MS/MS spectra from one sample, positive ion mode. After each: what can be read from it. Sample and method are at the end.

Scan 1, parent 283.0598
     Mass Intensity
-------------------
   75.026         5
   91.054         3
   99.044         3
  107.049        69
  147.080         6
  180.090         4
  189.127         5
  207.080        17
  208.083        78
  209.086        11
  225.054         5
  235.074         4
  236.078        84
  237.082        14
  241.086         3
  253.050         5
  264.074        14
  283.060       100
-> Unknown. Eluted at 10.4 min.

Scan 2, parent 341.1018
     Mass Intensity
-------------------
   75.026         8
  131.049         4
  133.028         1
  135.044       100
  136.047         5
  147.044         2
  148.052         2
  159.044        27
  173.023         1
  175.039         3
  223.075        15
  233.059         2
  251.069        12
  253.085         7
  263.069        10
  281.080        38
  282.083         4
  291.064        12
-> Unknown. Eluted at 10.6 min.

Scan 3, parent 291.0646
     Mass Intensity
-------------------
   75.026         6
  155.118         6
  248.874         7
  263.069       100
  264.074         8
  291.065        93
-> No annotation. Eluted at 10.6 min.

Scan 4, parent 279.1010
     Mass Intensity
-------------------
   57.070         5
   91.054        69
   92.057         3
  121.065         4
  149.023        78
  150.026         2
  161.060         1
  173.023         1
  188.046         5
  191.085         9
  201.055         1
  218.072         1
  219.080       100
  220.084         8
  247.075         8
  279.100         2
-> Unassigned. Eluted at 10.6 min.

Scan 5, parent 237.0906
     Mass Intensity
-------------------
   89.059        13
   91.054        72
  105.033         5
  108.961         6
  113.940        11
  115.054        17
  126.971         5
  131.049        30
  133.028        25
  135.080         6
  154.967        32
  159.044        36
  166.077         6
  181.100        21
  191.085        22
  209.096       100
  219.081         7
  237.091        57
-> Small ions: 89.059 C4H9O2+. Eluted at 10.6 min.

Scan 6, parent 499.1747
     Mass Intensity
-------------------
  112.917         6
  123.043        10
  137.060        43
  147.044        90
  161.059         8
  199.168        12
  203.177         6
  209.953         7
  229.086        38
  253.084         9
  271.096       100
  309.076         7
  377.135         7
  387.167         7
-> Unknown. Eluted at 10.6 min.

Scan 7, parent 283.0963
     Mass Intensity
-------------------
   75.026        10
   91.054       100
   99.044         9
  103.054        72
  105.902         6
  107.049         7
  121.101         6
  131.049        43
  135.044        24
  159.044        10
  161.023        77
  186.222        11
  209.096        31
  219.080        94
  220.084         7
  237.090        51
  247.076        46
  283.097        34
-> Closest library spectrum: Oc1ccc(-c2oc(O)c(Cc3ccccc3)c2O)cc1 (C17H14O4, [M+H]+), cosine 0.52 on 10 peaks; too weak to name it. Eluted at 10.7 min.

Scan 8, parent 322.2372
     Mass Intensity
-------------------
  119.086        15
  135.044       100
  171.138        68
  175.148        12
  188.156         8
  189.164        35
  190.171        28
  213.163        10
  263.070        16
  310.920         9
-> Not annotated. Eluted at 10.7 min.

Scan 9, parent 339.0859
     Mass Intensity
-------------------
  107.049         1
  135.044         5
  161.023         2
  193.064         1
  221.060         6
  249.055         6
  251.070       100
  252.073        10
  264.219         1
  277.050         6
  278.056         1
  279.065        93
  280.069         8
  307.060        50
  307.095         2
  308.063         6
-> Unknown. Eluted at 10.7 min.

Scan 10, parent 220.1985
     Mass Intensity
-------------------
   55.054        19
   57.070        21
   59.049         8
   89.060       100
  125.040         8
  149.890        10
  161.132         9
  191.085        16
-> Best ion formula, uncertain: C12H27O3+. What was isolated is the M+1 isotope of that ion. Confidence 0.70. Eluted at 10.7 min.

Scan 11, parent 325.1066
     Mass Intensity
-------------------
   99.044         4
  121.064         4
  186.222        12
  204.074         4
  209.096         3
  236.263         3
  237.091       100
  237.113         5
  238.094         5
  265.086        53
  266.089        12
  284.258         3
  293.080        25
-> No annotation. Eluted at 10.7 min.

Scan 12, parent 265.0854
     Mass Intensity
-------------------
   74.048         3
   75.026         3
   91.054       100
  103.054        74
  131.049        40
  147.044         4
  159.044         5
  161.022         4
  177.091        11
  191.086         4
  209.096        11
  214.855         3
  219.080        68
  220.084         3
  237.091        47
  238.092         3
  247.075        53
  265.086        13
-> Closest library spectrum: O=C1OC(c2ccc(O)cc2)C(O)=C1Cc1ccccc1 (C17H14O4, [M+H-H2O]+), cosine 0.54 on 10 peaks; too weak to name it. Eluted at 10.7 min.

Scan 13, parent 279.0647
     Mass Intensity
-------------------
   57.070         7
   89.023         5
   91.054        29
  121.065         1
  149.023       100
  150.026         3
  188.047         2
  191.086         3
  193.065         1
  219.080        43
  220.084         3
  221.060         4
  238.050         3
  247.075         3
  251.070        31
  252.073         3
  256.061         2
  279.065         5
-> Small ions: 57.070 C4H9+. Eluted at 10.8 min.

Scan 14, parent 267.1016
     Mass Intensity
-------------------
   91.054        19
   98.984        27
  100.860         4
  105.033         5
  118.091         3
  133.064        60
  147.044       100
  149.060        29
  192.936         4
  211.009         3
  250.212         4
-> No confident match or formula. Eluted at 10.8 min.

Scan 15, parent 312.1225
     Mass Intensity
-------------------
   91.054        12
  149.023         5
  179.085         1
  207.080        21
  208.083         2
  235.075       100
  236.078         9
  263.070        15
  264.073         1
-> No confident match or formula. Eluted at 10.8 min.

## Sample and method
Organisms in the study include: Bacteria, Fungi
Instrument: Q Exactive Plus
Study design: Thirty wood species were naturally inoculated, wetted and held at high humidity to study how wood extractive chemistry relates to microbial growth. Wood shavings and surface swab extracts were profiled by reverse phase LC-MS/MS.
Method: reverse phase LC-MS/MS, Q Exactive Plus
Material: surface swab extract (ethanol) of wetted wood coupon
Extract: ethanol swab extract
Study: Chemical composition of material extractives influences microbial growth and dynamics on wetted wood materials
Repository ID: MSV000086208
